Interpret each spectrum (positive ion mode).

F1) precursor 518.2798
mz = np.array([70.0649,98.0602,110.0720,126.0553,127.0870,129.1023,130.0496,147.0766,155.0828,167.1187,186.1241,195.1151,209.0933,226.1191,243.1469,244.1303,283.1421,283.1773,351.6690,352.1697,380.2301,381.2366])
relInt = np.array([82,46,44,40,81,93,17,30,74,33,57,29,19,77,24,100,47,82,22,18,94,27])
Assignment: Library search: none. No formula scored well. Fragments with one fitting formula: 167.1187 C9H15N2O+, 147.0766 C5H11N2O3+, 130.0496 C5H8NO3+, 127.0870 C6H11N2O+, 70.0649 C4H8N+. Elutes at 154 s.

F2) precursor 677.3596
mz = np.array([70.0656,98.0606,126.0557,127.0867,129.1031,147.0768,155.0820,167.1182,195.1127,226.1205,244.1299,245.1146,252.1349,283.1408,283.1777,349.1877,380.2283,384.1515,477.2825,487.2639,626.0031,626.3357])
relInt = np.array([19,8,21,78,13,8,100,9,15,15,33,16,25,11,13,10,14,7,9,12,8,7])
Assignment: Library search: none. No formula scored well. Fragments with one fitting formula: 147.0768 C5H11N2O3+, 129.1031 C6H13N2O+, 126.0557 C6H8NO2+, 98.0606 C5H8NO+, 70.0656 C4H8N+. Elutes at 158 s.

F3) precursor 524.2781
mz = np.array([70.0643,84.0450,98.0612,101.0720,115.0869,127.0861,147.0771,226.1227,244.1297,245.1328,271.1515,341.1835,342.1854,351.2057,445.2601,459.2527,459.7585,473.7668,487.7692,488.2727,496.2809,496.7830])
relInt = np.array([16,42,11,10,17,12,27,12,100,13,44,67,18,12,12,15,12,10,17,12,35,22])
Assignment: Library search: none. No formula scored well. Fragments with one fitting formula: 115.0869 C5H11N2O+, 101.0720 C4H9N2O+, 98.0612 C5H8NO+, 84.0450 C4H6NO+. Elutes at 147 s.

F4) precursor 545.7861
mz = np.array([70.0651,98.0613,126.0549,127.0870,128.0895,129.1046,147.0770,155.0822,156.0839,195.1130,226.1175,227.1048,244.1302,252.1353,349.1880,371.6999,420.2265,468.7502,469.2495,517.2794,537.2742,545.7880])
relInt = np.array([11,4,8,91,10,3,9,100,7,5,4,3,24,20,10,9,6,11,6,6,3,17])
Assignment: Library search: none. No formula scored well. Fragments with one fitting formula: 147.0770 C5H11N2O3+, 70.0651 C4H8N+. Elutes at 152 s.

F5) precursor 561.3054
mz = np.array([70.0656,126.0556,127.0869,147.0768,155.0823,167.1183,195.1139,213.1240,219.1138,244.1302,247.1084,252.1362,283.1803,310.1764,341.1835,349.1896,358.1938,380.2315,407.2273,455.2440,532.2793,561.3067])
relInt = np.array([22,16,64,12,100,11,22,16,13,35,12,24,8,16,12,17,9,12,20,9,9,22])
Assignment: [M+H]+ of C27H40N6O7; a weak lead is NCC(=O)N1CCCC1C(=O)N1CCCC1C(=O)N1CCCC1C(=O)N1CCCC1C(=O)N1CCCC1C(=O)O or something close to it. Elutes at 155 s.
Chance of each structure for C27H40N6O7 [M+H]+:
NCC(=O)N1CCCC1C(=O)N1CCCC1C(=O)N1CCCC1C(=O)N1CCCC1C(=O)N1CCCC1C(=O)O (67%)
other (33%)
Fragment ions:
70.0656: C4H8N+
126.0556: C6H8NO2+
127.0869: C6H11N2O+
147.0768: C5H11N2O3+
155.0823: C7H11N2O2+
167.1183: C9H15N2O+
195.1139: C10H15N2O2+
213.1240: C10H17N2O3+
219.1138: C12H15N2O2+
244.1302: C10H18N3O4+
247.1084: C13H15N2O3+
283.1803: C18H23N2O+
310.1764: C15H24N3O4+
341.1835: C15H25N4O5+
407.2273: C15H31N6O7+
455.2440: C23H31N6O4+
532.2793: C26H38N5O7+ loss of CH3N
561.3067: C27H41N6O7+ precursor

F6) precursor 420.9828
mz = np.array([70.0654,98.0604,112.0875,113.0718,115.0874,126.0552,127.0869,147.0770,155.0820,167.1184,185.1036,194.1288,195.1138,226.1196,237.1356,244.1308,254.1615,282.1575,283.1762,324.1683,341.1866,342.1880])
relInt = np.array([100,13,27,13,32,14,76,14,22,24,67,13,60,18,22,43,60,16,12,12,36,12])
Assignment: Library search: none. No formula scored well. Fragments with one fitting formula: 115.0874 C5H11N2O+, 113.0718 C5H9N2O+, 98.0604 C5H8NO+, 70.0654 C4H8N+. Elutes at 154 s.

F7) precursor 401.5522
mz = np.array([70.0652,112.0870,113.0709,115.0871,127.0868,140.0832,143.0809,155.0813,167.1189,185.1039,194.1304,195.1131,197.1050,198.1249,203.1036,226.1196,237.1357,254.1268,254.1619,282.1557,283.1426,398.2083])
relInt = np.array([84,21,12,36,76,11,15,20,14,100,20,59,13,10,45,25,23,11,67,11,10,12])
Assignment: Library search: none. No formula scored well. Fragments with one fitting formula: 167.1189 C9H15N2O+, 143.0809 C6H11N2O2+, 115.0871 C5H11N2O+, 113.0709 C5H9N2O+, 112.0870 C5H10N3+, 70.0652 C4H8N+. Elutes at 148 s.

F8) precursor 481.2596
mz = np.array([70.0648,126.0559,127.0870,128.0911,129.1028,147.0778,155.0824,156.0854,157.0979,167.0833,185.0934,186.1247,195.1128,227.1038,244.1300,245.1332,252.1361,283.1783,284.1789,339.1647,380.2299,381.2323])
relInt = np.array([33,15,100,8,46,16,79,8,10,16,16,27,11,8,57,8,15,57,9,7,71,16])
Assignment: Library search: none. No formula scored well. Fragments with one fitting formula: 129.1028 C6H13N2O+, 126.0559 C6H8NO2+, 70.0648 C4H8N+. Elutes at 154 s.

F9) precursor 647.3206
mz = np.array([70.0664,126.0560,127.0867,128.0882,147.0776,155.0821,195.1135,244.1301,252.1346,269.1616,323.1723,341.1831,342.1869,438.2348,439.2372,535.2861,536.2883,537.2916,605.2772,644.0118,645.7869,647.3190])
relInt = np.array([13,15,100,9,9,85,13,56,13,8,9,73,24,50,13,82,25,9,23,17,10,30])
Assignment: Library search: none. No formula scored well. Fragments with one fitting formula: 126.0560 C6H8NO2+. Elutes at 147 s.

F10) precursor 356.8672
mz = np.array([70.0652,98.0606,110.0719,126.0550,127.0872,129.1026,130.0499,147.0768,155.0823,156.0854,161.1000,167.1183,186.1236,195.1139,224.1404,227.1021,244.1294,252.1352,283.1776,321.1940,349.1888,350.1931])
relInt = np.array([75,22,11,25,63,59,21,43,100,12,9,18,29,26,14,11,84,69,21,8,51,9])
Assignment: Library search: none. No formula scored well. Fragments with one fitting formula: 147.0768 C5H11N2O3+, 130.0499 C5H8NO3+, 127.0872 C6H11N2O+, 98.0606 C5H8NO+, 70.0652 C4H8N+. Elutes at 153 s.

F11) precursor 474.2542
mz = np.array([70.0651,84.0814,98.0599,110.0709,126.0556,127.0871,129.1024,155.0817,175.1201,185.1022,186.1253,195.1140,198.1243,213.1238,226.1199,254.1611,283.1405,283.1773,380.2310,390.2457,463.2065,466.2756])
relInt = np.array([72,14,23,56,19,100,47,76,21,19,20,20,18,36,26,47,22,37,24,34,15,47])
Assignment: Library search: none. No formula scored well. Fragments with one fitting formula: 127.0871 C6H11N2O+, 126.0556 C6H8NO2+, 110.0709 C5H8N3+, 84.0814 C5H10N+, 70.0651 C4H8N+. Elutes at 148 s.

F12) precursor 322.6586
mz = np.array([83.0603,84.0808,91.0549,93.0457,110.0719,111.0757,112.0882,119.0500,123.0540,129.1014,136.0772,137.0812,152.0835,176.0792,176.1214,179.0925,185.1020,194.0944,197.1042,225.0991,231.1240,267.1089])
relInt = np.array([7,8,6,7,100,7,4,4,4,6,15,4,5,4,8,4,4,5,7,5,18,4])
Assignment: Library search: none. No formula scored well. Fragments with one fitting formula: 91.0549 C7H7+, 84.0808 C5H10N+, 83.0603 C4H7N2+. Elutes at 155 s.

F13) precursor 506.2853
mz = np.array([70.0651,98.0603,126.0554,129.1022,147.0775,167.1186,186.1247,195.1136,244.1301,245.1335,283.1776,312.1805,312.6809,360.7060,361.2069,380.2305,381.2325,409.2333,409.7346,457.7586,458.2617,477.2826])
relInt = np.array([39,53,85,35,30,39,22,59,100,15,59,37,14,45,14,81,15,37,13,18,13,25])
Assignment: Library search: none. No formula scored well. Fragments with one fitting formula: 167.1186 C9H15N2O+, 126.0554 C6H8NO2+, 70.0651 C4H8N+. Elutes at 151 s.

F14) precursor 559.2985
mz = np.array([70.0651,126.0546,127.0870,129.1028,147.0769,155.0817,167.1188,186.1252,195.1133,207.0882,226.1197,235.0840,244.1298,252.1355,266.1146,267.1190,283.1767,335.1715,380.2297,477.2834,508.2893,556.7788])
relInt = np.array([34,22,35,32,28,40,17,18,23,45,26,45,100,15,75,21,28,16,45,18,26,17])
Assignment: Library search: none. No formula scored well. Fragments with one fitting formula: 167.1188 C9H15N2O+, 147.0769 C5H11N2O3+, 129.1028 C6H13N2O+, 70.0651 C4H8N+. Elutes at 157 s.

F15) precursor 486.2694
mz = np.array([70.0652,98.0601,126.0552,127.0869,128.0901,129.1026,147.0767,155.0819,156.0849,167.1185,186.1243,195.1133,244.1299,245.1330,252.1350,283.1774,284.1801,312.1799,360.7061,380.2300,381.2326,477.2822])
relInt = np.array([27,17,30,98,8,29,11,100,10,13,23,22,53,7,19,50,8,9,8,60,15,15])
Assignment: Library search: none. No formula scored well. Fragments with one fitting formula: 147.0767 C5H11N2O3+, 70.0652 C4H8N+. Elutes at 148 s.

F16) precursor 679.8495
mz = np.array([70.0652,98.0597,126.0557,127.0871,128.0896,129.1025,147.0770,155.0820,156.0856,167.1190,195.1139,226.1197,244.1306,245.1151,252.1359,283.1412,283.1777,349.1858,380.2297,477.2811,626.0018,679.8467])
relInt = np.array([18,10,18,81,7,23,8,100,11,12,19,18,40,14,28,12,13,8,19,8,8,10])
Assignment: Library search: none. No formula scored well. Fragments with one fitting formula: 167.1190 C9H15N2O+, 147.0770 C5H11N2O3+, 127.0871 C6H11N2O+, 126.0557 C6H8NO2+, 70.0652 C4H8N+. Elutes at 158 s.

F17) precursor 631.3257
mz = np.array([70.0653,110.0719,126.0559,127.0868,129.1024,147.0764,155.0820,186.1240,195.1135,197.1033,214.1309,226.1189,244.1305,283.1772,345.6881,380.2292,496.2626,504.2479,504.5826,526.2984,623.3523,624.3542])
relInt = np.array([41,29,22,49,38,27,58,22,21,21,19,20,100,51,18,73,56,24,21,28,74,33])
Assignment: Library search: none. No formula scored well. Fragments with one fitting formula: 155.0820 C7H11N2O2+, 147.0764 C5H11N2O3+, 126.0559 C6H8NO2+, 70.0653 C4H8N+. Elutes at 157 s.

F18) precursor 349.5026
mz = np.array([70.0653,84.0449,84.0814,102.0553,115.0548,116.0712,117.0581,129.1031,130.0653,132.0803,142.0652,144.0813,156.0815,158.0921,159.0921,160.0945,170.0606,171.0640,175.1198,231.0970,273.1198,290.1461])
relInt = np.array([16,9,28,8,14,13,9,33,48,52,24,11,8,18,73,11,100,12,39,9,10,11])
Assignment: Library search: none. No formula scored well. Fragments with one fitting formula: 144.0813 C10H10N+, 142.0652 C10H8N+, 132.0803 C9H10N+, 130.0653 C9H8N+, 129.1031 C6H13N2O+, 116.0712 C5H10NO2+, 115.0548 C9H7+, 102.0553 C4H8NO2+, 84.0814 C5H10N+, 84.0449 C4H6NO+, 70.0653 C4H8N+. Elutes at 150 s.

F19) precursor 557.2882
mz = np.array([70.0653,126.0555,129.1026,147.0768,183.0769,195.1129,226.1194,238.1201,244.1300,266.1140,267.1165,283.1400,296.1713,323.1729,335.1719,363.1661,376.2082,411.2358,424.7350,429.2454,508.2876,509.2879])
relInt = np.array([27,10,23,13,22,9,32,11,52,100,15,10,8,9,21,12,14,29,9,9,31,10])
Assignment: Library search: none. No formula scored well. Fragments with one fitting formula: 147.0768 C5H11N2O3+, 126.0555 C6H8NO2+, 70.0653 C4H8N+. Elutes at 159 s.

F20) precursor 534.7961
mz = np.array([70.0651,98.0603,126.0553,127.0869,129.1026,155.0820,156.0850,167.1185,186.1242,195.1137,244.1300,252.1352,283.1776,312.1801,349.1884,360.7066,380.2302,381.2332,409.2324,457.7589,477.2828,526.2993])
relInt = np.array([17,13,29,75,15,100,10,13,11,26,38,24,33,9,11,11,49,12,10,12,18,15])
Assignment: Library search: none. No formula scored well. Fragments with one fitting formula: 167.1185 C9H15N2O+, 155.0820 C7H11N2O2+, 70.0651 C4H8N+. Elutes at 151 s.

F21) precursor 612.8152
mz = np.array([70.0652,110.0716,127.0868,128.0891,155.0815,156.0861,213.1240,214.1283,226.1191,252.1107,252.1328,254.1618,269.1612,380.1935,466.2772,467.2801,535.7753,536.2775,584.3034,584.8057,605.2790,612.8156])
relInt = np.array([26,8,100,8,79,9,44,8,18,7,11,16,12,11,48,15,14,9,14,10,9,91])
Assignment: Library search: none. No formula scored well. Fragments with one fitting formula: 70.0652 C4H8N+. Elutes at 146 s.

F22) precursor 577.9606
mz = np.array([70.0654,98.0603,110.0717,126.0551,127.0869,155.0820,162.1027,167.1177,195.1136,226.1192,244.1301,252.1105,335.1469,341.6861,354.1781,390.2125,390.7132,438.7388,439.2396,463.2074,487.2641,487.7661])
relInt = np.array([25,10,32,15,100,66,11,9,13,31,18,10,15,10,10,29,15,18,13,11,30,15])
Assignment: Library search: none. No formula scored well. Fragments with one fitting formula: 162.1027 C9H12N3+, 70.0654 C4H8N+. Elutes at 148 s.

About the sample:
Organism: Homo sapiens
Mass spectrometer: maXis
Method: Vials
Material: saliva
Extract: methanol
Time: time point 8
Treatment: before tooth brushing
Dataset: SEED - Saliva Metabolomics
Keywords: SEED, Saliva
